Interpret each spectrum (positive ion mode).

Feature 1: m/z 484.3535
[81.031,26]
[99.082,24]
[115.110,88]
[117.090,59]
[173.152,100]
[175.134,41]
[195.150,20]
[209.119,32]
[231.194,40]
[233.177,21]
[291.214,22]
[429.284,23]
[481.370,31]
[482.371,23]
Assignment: Formula: undetermined. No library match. Eluted at 486 s.

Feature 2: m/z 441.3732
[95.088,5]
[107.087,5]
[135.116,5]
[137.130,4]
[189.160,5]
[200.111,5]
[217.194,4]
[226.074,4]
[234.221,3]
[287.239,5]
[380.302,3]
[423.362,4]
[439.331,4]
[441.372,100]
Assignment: Ion formula C30H49O2+; adduct and structure open. This scan alone may not settle the call. Eluted at 488 s.

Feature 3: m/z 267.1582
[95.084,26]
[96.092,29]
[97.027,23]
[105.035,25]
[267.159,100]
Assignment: C15H23O4+; most likely C15H22O4 as [M+H]+. No structure assigned. Estimated probability 0.72. Eluted at 480 s.
Peak formulas, by exact mass: m/z 267.159 C15H23O4+ precursor; m/z 97.027 C5H5O2+ (loss of C10H18O2)
Chance of each structure for C15H22O4 [M+H]+: C=C(C)C(=O)OC1(C)CCC(C)(OC(=O)C(=C)C)C1 0.28; [(3S)-7-hydroxy-3-methoxyheptyl] benzoate, COC(CCCCO)CCOC(=O)c1ccccc1 0.07; C=C(C)C(=O)OCC1CCC(OC(=O)C(=C)C)CC1 0.07; other 0.58

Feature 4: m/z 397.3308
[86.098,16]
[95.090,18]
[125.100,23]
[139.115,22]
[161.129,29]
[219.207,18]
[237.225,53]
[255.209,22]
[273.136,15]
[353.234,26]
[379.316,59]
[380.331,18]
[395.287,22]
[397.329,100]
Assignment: Best ion formula, uncertain: C24H45O4+. Some main peaks are unassigned, so the spectrum may be mixed. Eluted at 485 s.

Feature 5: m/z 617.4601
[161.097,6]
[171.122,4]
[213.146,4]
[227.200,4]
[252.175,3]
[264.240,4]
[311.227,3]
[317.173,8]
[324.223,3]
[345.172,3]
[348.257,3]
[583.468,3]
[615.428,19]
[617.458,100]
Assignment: Neutral losses: H2S to 583.468. Formula: undetermined. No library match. Eluted at 478 s.

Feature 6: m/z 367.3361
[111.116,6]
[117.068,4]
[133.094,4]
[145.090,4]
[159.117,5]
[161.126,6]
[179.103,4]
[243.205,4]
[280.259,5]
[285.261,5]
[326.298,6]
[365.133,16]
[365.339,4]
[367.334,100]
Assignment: Ion formula C27H43+; adduct and structure open. This scan alone may not settle the call. Eluted at 477 s.

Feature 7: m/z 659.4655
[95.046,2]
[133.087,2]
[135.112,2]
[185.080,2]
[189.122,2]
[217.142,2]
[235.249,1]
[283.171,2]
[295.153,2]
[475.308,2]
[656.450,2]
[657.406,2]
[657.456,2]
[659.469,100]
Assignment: Best ion formula, uncertain: C34H68NaO10+. Another ion of the same compound would help confirm this. Eluted at 490 s.

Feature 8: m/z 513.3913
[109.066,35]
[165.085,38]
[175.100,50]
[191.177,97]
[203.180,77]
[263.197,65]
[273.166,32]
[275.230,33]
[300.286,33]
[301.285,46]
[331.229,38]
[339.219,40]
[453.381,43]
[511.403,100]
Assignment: Ion formula C33H53O4+; adduct and structure open. This scan alone may not settle the call. Some main peaks are unassigned, so the spectrum may be mixed. Eluted at 486 s.

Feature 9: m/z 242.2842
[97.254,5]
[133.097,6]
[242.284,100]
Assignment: Ion formula C16H36N+; adduct and structure open. This scan alone may not settle the call. Eluted at 484 s.

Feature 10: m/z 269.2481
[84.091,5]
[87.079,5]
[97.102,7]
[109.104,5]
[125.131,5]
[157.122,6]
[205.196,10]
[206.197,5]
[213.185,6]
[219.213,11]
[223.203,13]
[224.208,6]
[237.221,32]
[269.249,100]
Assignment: Best ion formula, uncertain: C17H33O2+. Eluted at 487 s.

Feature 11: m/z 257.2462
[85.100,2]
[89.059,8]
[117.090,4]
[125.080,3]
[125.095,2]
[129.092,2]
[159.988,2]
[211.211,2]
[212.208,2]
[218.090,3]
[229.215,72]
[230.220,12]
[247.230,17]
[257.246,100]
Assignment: Tentatively Ethyl myristate, CCCCCCCCCCCCCC(=O)OCC or a related isomer (C16H32O2, [M+H]+). Estimated probability 0.68. Eluted at 496 s.
Peak formulas, by exact mass: m/z 257.246 C16H33O2+ precursor; m/z 229.215 C14H29O2+ (loss of C2H4); m/z 117.090 C6H13O2+ (loss of C10H20)
Chance of each structure for C16H32O2 [M+H]+: Ethyl myristate, CCCCCCCCCCCCCC(=O)OCC 0.68; other 0.32

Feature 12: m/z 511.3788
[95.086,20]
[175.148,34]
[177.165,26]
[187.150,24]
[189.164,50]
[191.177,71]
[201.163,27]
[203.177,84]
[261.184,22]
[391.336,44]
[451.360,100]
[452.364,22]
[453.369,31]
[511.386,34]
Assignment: Ion formula C33H51O4+; adduct and structure open. Estimated probability 0.98. Eluted at 483 s.
Peak formulas, by exact mass: m/z 453.369 C31H49O2+ (loss of C2H2O2); m/z 391.336 C29H43+ (loss of C4H8O4); m/z 261.184 C17H25O2+; m/z 203.177 C15H23+; m/z 201.163 C15H21+; m/z 191.177 C14H23+; m/z 189.164 C14H21+; m/z 177.165 C13H21+; m/z 175.148 C13H19+; m/z 95.086 C7H11+

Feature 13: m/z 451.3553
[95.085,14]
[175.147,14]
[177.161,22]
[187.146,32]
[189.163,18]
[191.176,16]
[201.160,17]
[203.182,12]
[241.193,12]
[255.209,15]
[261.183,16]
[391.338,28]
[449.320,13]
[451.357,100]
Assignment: Ion formula C31H47O2+; adduct and structure open. Eluted at 483 s.

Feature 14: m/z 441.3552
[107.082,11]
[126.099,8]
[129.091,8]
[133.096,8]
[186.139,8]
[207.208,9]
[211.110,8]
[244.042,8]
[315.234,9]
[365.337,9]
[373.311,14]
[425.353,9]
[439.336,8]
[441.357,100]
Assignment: Best ion formula, uncertain: C24H50NaO5+. Another ion of the same compound would help confirm this. Eluted at 484 s.

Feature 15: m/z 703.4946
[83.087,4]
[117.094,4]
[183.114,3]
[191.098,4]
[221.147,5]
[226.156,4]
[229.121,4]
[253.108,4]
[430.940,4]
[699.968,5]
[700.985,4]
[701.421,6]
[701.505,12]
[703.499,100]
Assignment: Ion formula C36H72NaO11+; adduct and structure open. Another ion of the same compound would help confirm this. Eluted at 490 s.

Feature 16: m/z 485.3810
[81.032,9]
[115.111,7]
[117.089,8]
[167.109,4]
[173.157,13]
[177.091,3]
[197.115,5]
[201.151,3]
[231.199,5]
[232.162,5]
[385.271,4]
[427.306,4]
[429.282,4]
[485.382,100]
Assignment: Best ion formula, uncertain: C26H54NaO6+. Another ion of the same compound would help confirm this. Eluted at 483 s.

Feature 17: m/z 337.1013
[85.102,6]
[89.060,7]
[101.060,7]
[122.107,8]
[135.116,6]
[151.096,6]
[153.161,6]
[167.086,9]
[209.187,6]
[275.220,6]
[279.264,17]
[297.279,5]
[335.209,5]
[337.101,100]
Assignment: Best ion formula, uncertain: C18H18NaO5+. This scan alone may not settle the call. Eluted at 482 s.

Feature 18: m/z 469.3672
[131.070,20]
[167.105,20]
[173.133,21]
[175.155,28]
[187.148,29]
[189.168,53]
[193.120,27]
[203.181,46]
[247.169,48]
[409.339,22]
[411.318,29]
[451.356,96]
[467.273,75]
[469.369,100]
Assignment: Ion formula C31H49O3+; adduct and structure open. Eluted at 483 s.

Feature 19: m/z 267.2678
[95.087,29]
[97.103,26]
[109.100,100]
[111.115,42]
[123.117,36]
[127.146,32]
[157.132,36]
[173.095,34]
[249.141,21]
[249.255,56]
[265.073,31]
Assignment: Ion formula C18H35O+; adduct and structure open. Eluted at 492 s.

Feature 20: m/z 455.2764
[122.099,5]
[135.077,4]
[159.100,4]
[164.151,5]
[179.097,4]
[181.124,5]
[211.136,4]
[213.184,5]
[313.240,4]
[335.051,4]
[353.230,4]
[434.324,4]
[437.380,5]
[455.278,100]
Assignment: Best ion formula, uncertain: C26H40NaO5+. Another ion of the same compound would help confirm this. Eluted at 492 s.

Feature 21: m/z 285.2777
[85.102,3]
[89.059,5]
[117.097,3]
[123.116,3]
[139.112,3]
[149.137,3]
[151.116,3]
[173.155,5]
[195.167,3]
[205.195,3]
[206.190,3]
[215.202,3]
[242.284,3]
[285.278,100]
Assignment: Best ion formula, uncertain: C18H37O2+. Eluted at 493 s.

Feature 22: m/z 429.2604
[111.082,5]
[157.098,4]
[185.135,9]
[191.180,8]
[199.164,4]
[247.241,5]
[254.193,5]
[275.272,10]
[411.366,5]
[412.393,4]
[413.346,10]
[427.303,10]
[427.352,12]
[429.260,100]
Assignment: Formula: undetermined. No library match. Eluted at 479 s.

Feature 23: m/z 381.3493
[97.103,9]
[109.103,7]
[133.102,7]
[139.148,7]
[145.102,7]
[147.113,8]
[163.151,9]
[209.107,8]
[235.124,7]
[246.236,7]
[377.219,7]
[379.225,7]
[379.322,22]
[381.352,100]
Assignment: Best ion formula, uncertain: C28H45+. This scan alone may not settle the call. Eluted at 492 s.

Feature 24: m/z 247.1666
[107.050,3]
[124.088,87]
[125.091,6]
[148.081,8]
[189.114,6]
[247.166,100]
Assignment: Best ion formula, uncertain: C12H19N6+. Estimated probability 0.74. Eluted at 492 s.
Peak formulas, by exact mass: m/z 247.166 C12H19N6+ precursor; m/z 189.114 C10H13N4+ (loss of C2H6N2); m/z 124.088 C6H10N3+ (loss of C6H9N3)

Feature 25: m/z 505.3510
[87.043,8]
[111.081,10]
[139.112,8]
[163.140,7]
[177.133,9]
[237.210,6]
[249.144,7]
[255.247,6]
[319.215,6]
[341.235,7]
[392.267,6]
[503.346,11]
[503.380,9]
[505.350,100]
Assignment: Best ion formula, uncertain: C30H49O6+. This scan alone may not settle the call. Eluted at 490 s.

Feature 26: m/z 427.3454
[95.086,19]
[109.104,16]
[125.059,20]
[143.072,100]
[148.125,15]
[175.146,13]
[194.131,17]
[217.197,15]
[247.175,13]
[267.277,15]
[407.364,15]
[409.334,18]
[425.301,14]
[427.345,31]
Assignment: Neutral losses: H2O to 409.334. Low-mass fragments fit 95.086 C7H11+. Formula: undetermined. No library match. Eluted at 495 s.

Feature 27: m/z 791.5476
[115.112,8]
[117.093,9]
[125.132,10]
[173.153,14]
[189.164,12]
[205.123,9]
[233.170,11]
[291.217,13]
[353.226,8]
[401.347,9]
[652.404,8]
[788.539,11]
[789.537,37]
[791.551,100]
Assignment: Best ion formula, uncertain: C40H80NaO13+. Another ion of the same compound would help confirm this. Eluted at 487 s.

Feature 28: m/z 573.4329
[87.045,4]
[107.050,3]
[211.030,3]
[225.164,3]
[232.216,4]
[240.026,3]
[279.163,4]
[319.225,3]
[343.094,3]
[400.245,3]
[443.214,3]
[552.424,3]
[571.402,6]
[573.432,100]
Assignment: Best ion formula, uncertain: C30H62NaO8+. Another ion of the same compound would help confirm this. Eluted at 480 s.

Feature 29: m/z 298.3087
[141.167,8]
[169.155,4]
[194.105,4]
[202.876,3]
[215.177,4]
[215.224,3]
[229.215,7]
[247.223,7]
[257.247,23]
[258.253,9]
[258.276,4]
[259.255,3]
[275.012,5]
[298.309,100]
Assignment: Best ion formula, uncertain: C19H40NO+. This scan alone may not settle the call. Eluted at 496 s.

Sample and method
Sample origin: Homo sapiens
MS platform: maXis
Preparation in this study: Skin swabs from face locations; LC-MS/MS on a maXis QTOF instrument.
Time: day 1, 24 hours after first use
Treatment: Colgate facial cleanser
Material: facial skin swab
Project: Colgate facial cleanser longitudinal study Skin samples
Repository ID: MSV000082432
